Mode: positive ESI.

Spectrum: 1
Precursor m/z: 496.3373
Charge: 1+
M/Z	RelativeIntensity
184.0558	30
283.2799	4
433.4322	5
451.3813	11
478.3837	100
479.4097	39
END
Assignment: Composition C24H51NO7P+; not identified further. This scan alone may not settle the call. Some main peaks are unassigned, so the spectrum may be mixed. Elutes at 1209 s.

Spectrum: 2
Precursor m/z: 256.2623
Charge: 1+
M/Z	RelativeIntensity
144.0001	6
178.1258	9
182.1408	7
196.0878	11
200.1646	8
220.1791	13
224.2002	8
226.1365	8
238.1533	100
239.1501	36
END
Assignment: Best ion formula, uncertain: C16H34NO+. This scan alone may not settle the call. Some main peaks are unassigned, so the spectrum may be mixed. Elutes at 1213 s.

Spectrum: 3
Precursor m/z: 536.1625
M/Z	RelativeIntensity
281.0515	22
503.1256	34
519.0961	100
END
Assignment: Reads as siloxane background ion. This scan alone may not settle the call. (p = 0.93). Elutes at 1214 s.

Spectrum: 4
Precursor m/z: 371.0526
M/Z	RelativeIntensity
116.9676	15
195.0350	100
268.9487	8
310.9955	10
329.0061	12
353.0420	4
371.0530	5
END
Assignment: Reads as metal adduct ion. (p = 0.78). Elutes at 1227 s.

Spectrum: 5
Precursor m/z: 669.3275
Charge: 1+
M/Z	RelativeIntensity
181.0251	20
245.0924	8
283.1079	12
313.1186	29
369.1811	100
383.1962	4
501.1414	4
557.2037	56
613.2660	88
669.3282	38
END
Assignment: Losses from the precursor: C4H8 to 613.2660. Candidate ion formulas, none certain: C41H46N2NaO5+ 0.14. Elutes at 1228 s.

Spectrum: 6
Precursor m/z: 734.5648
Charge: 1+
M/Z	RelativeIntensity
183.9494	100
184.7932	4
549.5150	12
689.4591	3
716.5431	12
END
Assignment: Best ion formula, uncertain: C40H81NO8P+. This scan alone may not settle the call. Some main peaks are unassigned, so the spectrum may be mixed. Elutes at 1246 s.

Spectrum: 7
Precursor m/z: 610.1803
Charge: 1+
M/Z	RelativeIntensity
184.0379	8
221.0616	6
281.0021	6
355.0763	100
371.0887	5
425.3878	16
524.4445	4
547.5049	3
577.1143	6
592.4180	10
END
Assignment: Reads as siloxane background ion. This scan alone may not settle the call. (p = 0.93). Elutes at 1247 s.

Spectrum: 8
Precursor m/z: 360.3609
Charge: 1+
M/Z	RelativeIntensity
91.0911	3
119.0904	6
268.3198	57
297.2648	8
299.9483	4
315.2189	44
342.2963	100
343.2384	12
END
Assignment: Best ion formula, uncertain: C25H46N+. This scan alone may not settle the call. Some main peaks are unassigned, so the spectrum may be mixed. Elutes at 1252 s.

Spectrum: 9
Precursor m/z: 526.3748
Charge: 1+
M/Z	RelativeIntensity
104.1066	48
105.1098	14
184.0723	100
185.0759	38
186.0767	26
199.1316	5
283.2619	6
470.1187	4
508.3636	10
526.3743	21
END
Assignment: Composition C26H55NO7P+; not identified further. The selected precursor is its M+2 isotope peak. (p = 0.98). Elutes at 1252 s.

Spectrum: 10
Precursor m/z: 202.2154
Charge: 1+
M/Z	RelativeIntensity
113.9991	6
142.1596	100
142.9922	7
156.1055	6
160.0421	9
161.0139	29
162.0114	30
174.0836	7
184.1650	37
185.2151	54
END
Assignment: Best ion formula, uncertain: C12H28NO+. Elutes at 1256 s.

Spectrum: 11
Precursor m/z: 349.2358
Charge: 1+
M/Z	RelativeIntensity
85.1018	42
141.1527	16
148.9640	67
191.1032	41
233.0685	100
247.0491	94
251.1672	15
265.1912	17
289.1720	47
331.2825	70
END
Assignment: Best ion formula, uncertain: C21H33O4+. This scan alone may not settle the call. Some main peaks are unassigned, so the spectrum may be mixed. Elutes at 1258 s.

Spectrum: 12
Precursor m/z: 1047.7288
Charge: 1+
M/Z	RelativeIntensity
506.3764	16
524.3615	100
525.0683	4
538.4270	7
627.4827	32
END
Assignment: Composition C52H109N2O14P2+; not identified further. This scan alone may not settle the call. Some main peaks are unassigned, so the spectrum may be mixed. Elutes at 1269 s.

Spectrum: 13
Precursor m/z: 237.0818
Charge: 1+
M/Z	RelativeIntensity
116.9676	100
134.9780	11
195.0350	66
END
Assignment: Reads as calcium adduct ion (CaC8H21O3S+). (p = 0.93). Elutes at 1269 s.

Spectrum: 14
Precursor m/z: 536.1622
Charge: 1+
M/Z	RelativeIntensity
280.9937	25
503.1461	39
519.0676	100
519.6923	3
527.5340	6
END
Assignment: Reads as siloxane background ion. This scan alone may not settle the call. (p = 0.93). Elutes at 1290 s.

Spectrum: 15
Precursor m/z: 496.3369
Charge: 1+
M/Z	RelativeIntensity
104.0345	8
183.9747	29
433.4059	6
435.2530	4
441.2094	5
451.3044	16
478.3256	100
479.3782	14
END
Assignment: Best ion formula, uncertain: C24H51NO7P+. This scan alone may not settle the call. (p = 0.80). Elutes at 1292 s.
Annotated peaks: 104.0345 = C3H6NO3+ | 478.3256 = C24H49NO6P+ loss of H2O

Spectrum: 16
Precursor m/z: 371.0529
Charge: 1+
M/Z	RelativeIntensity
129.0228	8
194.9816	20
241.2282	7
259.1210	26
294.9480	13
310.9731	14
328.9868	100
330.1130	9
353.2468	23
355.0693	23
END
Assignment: Reads as metal adduct ion. This scan alone may not settle the call. (p = 0.69). Elutes at 1295 s.

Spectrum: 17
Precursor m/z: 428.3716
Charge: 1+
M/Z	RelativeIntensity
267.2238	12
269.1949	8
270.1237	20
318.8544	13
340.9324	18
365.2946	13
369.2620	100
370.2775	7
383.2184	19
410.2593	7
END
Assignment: Best ion formula, uncertain: C25H50NO4+. This scan alone may not settle the call. Some main peaks are unassigned, so the spectrum may be mixed. Elutes at 1297 s.

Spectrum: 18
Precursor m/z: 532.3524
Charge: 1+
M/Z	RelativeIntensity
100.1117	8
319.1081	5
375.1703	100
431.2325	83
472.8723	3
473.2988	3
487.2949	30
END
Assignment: Losses from the precursor: C2H7N to 487.2949. Small ions: 100.1117 C6H14N+. Candidate ion formulas, none certain: C31H51NO4P+ 0.23. Elutes at 1297 s.

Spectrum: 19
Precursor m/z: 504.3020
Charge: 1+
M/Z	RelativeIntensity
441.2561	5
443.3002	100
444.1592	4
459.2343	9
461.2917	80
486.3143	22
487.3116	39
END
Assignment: Composition C23H48NNaO7P+; not identified further. This scan alone may not settle the call. Elutes at 1301 s.

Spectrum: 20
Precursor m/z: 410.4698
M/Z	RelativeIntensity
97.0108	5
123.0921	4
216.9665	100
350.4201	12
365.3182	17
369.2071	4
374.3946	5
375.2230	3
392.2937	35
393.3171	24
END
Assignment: Best ion formula, uncertain: C28H60N+. Some main peaks are unassigned, so the spectrum may be mixed. Elutes at 1313 s.

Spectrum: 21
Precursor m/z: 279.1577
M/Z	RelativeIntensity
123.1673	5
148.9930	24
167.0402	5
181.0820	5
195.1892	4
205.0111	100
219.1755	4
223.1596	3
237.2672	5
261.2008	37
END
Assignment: Composition C16H23O4+; not identified further. This scan alone may not settle the call. Some main peaks are unassigned, so the spectrum may be mixed. Elutes at 1318 s.

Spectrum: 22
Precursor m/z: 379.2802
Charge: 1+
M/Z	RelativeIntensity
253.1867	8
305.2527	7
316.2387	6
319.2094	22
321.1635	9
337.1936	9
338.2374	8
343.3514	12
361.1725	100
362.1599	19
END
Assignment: Composition C21H40NaO4+; not identified further. Another ion of the same compound would help confirm this. Some main peaks are unassigned, so the spectrum may be mixed. Elutes at 1321 s.

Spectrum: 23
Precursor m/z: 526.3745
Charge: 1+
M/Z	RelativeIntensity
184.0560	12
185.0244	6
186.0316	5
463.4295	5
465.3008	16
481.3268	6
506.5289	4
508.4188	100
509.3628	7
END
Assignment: Composition C26H55NO7P+; not identified further. The selected precursor is its M+2 isotope peak. Elutes at 1322 s.

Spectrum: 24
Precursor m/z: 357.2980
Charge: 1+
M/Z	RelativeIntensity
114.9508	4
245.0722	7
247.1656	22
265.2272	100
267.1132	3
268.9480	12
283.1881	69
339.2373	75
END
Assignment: Composition C21H41O4+; not identified further. This scan alone may not settle the call. Some main peaks are unassigned, so the spectrum may be mixed. Elutes at 1324 s.

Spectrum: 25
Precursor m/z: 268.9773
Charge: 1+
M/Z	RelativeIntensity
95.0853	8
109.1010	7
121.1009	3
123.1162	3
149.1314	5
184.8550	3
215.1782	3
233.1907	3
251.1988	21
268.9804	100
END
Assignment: No annotation. Elutes at 1333 s.

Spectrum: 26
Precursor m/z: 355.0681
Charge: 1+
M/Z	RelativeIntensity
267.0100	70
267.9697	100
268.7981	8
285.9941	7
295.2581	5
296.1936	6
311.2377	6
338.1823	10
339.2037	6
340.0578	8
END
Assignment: Reads as siloxane background ion. This scan alone may not settle the call. (p = 0.93). Elutes at 1340 s.

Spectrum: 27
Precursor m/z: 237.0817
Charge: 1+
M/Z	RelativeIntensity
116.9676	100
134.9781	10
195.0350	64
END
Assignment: Reads as calcium adduct ion (CaC8H21O3S+). (p = 0.93). Elutes at 1340 s.

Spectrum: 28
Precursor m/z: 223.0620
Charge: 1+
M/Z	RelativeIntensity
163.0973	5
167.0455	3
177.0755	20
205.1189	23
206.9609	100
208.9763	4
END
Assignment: Reads as siloxane background ion. This scan alone may not settle the call. (p = 0.93). Elutes at 1349 s.

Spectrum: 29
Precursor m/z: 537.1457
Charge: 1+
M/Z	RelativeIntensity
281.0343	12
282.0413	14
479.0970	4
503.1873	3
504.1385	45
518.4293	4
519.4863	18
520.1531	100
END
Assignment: Reads as siloxane background ion. This scan alone may not settle the call. (p = 0.93). Elutes at 1351 s.

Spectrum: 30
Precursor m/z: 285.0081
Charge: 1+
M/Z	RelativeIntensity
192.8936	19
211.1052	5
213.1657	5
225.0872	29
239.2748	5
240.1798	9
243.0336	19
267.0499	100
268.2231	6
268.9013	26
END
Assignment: Reads as inorganic or metal-containing ion. This scan alone may not settle the call. (p = 0.78). Elutes at 1352 s.

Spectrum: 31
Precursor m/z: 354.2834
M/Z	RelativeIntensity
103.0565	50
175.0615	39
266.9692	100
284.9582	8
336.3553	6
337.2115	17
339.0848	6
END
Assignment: Reads as siloxane background ion. This scan alone may not settle the call. (p = 0.93). Elutes at 1356 s.

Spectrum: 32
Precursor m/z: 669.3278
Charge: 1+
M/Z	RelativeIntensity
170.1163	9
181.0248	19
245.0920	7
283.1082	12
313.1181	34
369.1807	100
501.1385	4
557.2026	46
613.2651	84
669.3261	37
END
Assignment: Losses from the precursor: C4H8 to 613.2651. Candidate ion formulas, none certain: C41H46N2NaO5+ 0.17. Elutes at 1356 s.

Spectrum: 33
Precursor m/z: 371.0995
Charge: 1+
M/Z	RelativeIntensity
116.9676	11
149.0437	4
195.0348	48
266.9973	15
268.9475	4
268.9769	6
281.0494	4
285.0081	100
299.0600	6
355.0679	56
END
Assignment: Reads as siloxane background ion. (p = 0.95). Elutes at 1358 s.

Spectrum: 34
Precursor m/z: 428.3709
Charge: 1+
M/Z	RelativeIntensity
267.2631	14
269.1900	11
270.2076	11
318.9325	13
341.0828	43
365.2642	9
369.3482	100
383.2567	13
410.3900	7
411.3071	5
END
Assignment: Best ion formula, uncertain: C25H50NO4+. Some main peaks are unassigned, so the spectrum may be mixed. Elutes at 1360 s.

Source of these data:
Species: Mus musculus
MS platform: LTQ Orbitrap Velos Pro
Material: lung
Time: 7 days
Method: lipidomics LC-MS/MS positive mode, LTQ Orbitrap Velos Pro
Treatment: mock inoculation (PBS)
Title: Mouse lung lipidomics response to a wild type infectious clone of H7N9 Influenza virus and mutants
Keywords: omics, lipidomics, H7N9
